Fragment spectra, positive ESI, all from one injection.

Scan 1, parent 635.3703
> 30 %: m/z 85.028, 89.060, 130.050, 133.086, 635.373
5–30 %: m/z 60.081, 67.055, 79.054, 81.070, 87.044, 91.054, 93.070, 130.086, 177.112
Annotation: Small ions: 130.086 C6H12NO2+, 130.050 C5H8NO3+, 93.070 C7H9+, 91.054 C7H7+, 89.060 C4H9O2+, 87.044 C4H7O2+, 85.028 C4H5O2+, 81.070 C6H9+, 79.054 C6H7+, 67.055 C5H7+, 60.081 C3H10N+. Often a marker: 91.054 (benzyl or tropylium), 89.060 (polyethylene glycol unit), 85.028 (the acylcarnitine marker); isomers are possible. No confident formula. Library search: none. tR 6.1 min.

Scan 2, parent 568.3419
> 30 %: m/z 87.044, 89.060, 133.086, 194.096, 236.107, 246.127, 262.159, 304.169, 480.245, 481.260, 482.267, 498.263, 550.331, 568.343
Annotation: Precursor loses H2O to 550.331. Small ions: 89.060 C4H9O2+, 87.044 C4H7O2+. Often a marker: 89.060 (polyethylene glycol unit); isomers are possible. No confident formula. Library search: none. tR 7.0 min.

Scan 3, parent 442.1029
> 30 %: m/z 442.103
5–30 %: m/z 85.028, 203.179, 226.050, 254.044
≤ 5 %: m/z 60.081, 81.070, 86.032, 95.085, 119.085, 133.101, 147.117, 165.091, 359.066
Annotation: Small ions: 147.117 C11H15+, 119.085 C9H11+, 95.085 C7H11+, 85.028 C4H5O2+, 81.070 C6H9+, 60.081 C3H10N+. Often a marker: 85.028 (the acylcarnitine marker); isomers are possible. Tentative formulas, best first: C15H26NO10P2+ (95% of fragment height). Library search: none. tR 6.3 min.

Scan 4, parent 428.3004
> 30 %: m/z 71.086 [C5H11+], 87.044 [C4H7O2+], 103.039 [C4H7O3+], 121.065 [C8H9O+], 135.080 [C9H11O+], 221.117 [C13H17O3+]
5–30 %: m/z 57.070 [C4H9+], 85.101 [C6H13+], 133.065 [C9H9O+], 153.091 [C9H13O2+], 161.096 [C11H13O+], 165.091 [C10H13O2+], 239.128 [C13H19O4+ (C10H23NO2 lost)], 285.133 [C14H21O6+ (C9H21N lost)]
Annotation: Tentatively 2-[2-[2-[2-(4-nonylphenoxy)ethoxy]ethoxy]ethoxy]acetic acid, CCCCCCCCCc1ccc(OCCOCCOCCOCC(=O)O)cc1 or a related isomer (C23H38O6, [M+NH4]+). tR 6.7 min.
Possible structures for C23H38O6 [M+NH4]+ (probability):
2-[2-[2-[2-(4-nonylphenoxy)ethoxy]ethoxy]ethoxy]acetic acid, CCCCCCCCCc1ccc(OCCOCCOCCOCC(=O)O)cc1, p=11%
CCC(C)CCC(CC)c1ccc(OCCOCCOCCOCC(=O)O)cc1, p=8%
not listed, p=81%

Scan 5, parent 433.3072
> 30 %: m/z 89.060, 433.308 [C28H42NaO2+ (precursor)]
5–30 %: m/z 95.085 [C7H11+], 133.086, 151.075 [C9H11O2+], 177.112, 239.238, 414.351
≤ 5 %: m/z 83.086 [C6H11+], 90.063, 109.101 [C8H13+], 123.117 [C9H15+], 283.263 [C18H35O2+ (C10H7Na lost)], 415.357
Annotation: Tentatively CC(C)C(C)C=CC(C)C1CCC2C3=C(CCC21C)C1(C)CCC(O)CC1=CC3=O or a related isomer (C28H42O2, [M+Na]+). Another ion of the same compound would help confirm this. tR 8.3 min.

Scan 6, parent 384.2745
> 30 %: m/z 57.070 [C4H9+], 71.086 [C5H11+], 85.028 [C4H5O2+], 85.101 [C6H13+], 103.039 [C4H7O3+], 133.065 [C9H9O+], 149.096 [C10H13O+], 177.091 [C11H13O2+], 241.107 [C12H17O5+ (C9H21N lost)]
5–30 %: m/z 87.044 [C4H7O2+], 95.085 [C7H11+], 121.065 [C8H9O+], 121.101 [C9H13+], 135.080 [C9H11O+]
Annotation: C21H38NO5+; most likely C21H34O5 as [M+NH4]+. No structure assigned. tR 6.8 min.

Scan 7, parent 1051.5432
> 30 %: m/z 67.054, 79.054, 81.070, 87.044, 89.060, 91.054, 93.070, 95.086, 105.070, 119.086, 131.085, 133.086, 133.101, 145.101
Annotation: Small ions: 145.101 C11H13+, 131.085 C10H11+, 119.086 C9H11+, 105.070 C8H9+, 95.086 C7H11+, 93.070 C7H9+, 91.054 C7H7+, 89.060 C4H9O2+, 87.044 C4H7O2+, 81.070 C6H9+, 79.054 C6H7+, 67.054 C5H7+. Often a marker: 91.054 (benzyl or tropylium), 89.060 (polyethylene glycol unit); isomers are possible. No confident formula. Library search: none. tR 7.5 min.

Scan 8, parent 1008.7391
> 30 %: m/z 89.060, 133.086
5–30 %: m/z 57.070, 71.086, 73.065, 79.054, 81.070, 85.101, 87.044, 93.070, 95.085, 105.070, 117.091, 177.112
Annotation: Small ions: 117.091 C6H13O2+, 105.070 C8H9+, 95.085 C7H11+, 93.070 C7H9+, 89.060 C4H9O2+, 87.044 C4H7O2+, 85.101 C6H13+, 81.070 C6H9+, 79.054 C6H7+, 73.065 C4H9O+, 71.086 C5H11+, 57.070 C4H9+. Often a marker: 89.060 (polyethylene glycol unit); isomers are possible. No confident formula. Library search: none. tR 8.0 min.

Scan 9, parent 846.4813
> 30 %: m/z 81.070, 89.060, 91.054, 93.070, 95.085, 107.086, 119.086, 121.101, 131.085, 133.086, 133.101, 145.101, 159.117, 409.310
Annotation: Small ions: 159.117 C12H15+, 145.101 C11H13+, 131.085 C10H11+, 121.101 C9H13+, 119.086 C9H11+, 107.086 C8H11+, 95.085 C7H11+, 93.070 C7H9+, 91.054 C7H7+, 89.060 C4H9O2+, 81.070 C6H9+. Often a marker: 91.054 (benzyl or tropylium), 89.060 (polyethylene glycol unit); isomers are possible. No confident formula. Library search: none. tR 7.3 min.

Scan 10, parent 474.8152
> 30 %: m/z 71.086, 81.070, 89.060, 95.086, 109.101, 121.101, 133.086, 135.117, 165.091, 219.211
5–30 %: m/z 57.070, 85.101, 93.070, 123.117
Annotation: Small ions: 135.117 C10H15+, 123.117 C9H15+, 121.101 C9H13+, 109.101 C8H13+, 95.086 C7H11+, 93.070 C7H9+, 89.060 C4H9O2+, 85.101 C6H13+, 81.070 C6H9+, 71.086 C5H11+, 57.070 C4H9+. Often a marker: 89.060 (polyethylene glycol unit); isomers are possible. No confident formula. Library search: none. tR 7.0 min.

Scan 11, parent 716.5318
> 30 %: m/z 67.055 [C5H7+], 81.070 [C6H9+], 83.086 [C6H11+], 95.086 [C7H11+], 97.101 [C7H13+], 109.101 [C8H13+], 121.101 [C9H13+], 123.117 [C9H15+], 135.117 [C10H15+], 399.399 [C29H51+]
5–30 %: m/z 69.070 [C5H9+], 89.060, 137.133 [C10H17+], 149.133 [C11H17+]
Annotation: Tentative composition C39H74NO10+. Another ion of the same compound would help confirm this. tR 9.0 min.

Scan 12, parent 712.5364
> 30 %: m/z 262.253 [C18H32N+], 357.279 [C24H37O2+]
5–30 %: m/z 59.050 [C3H7O+], 71.086 [C5H11+], 81.070 [C6H9+], 89.060, 91.054 [C7H7+], 93.070 [C7H9+], 95.086 [C7H11+], 105.070 [C8H9+], 121.101 [C9H13+], 252.232 [C16H30NO+], 303.232 [C20H31O2+], 514.460 [C34H60NO2+ (C6H14O7 lost)]
Annotation: Likely the lipid HexCer 34:3;O3 (C40H73NO9, [M+H]+). tR 8.8 min.

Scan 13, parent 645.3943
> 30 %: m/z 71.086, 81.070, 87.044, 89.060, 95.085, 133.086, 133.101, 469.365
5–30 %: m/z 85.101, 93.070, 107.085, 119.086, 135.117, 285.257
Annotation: Small ions: 135.117 C10H15+, 119.086 C9H11+, 107.085 C8H11+, 95.085 C7H11+, 93.070 C7H9+, 89.060 C4H9O2+, 87.044 C4H7O2+, 85.101 C6H13+, 81.070 C6H9+, 71.086 C5H11+. Often a marker: 89.060 (polyethylene glycol unit); isomers are possible. Tentative formulas, best first: C32H57N2O11+ (100% of fragment height). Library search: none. tR 7.1 min.

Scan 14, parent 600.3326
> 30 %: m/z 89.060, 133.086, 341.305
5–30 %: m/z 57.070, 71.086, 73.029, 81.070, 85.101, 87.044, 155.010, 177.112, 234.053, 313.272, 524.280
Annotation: Small ions: 89.060 C4H9O2+, 87.044 C4H7O2+, 85.101 C6H13+, 81.070 C6H9+, 73.029 C3H5O2+, 71.086 C5H11+, 57.070 C4H9+. Often a marker: 89.060 (polyethylene glycol unit); isomers are possible. No confident formula. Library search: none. tR 6.1 min.

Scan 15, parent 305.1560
> 30 %: m/z 305.156 [C12H26NaO7+ (precursor)]
5–30 %: m/z 105.070 [C8H9+], 122.096
≤ 5 %: m/z 57.070 [C4H9+], 71.086 [C5H11+], 81.070 [C6H9+], 90.977, 95.086 [C7H11+], 106.073, 109.101 [C8H13+ (C4H13NaO7 lost)], 123.100
Annotation: Likely Hexaethylene glycol, OCCOCCOCCOCCOCCOCCO (C12H26O7, [M+Na]+). Another ion of the same compound would help confirm this. tR 7.3 min.

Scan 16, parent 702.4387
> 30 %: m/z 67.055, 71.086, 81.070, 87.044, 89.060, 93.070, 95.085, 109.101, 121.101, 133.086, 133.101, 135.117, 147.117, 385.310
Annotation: Small ions: 147.117 C11H15+, 135.117 C10H15+, 121.101 C9H13+, 109.101 C8H13+, 95.085 C7H11+, 93.070 C7H9+, 89.060 C4H9O2+, 87.044 C4H7O2+, 81.070 C6H9+, 71.086 C5H11+, 67.055 C5H7+. Often a marker: 89.060 (polyethylene glycol unit); isomers are possible. Tentative formulas, best first: C36H64NO12+ (100% of fragment height). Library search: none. tR 7.7 min.

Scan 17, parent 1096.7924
> 30 %: m/z 89.060 [C4H9O2+], 133.086
5–30 %: m/z 57.070 [C4H9+], 71.086 [C5H11+], 73.065 [C4H9O+], 85.101 [C6H13+], 87.044 [C4H7O2+], 97.101 [C7H13+], 117.091 [C6H13O2+], 177.112 [C8H17O4+], 447.350
≤ 5 %: m/z 69.070 [C5H9+], 81.070 [C6H9+], 95.085 [C7H11+]
Annotation: Tentatively CCCCCCCCCCCCCCCCOCCOCCOCCOCCOCCOCCOCCOCCOCCOCCOCCOCCOCCOCCOCCOCCOCCOCCOCCO or a related isomer (C54H110O20, [M+NH4]+). tR 8.0 min.
Possible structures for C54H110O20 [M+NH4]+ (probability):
CCCCCCCCCCCCCCCCOCCOCCOCCOCCOCCOCCOCCOCCOCCOCCOCCOCCOCCOCCOCCOCCOCCOCCOCCO, p=36%
not listed, p=64%

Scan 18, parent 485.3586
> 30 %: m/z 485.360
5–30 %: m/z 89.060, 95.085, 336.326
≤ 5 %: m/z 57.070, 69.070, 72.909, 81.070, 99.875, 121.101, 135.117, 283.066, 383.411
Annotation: Tentative composition C29H50NaO4+. Another ion of the same compound would help confirm this. tR 7.9 min.

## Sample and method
Species: Homo sapiens
MS platform: Q Exactive
Study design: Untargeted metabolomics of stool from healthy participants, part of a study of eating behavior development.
Sample metadata: method: C18 RP-UHPLC, Q Exactive, positive mode; clinical group: healthy; extract: ethanol-water (9:1); material: stool
Study: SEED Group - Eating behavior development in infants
Keywords: Metabolomics
Repository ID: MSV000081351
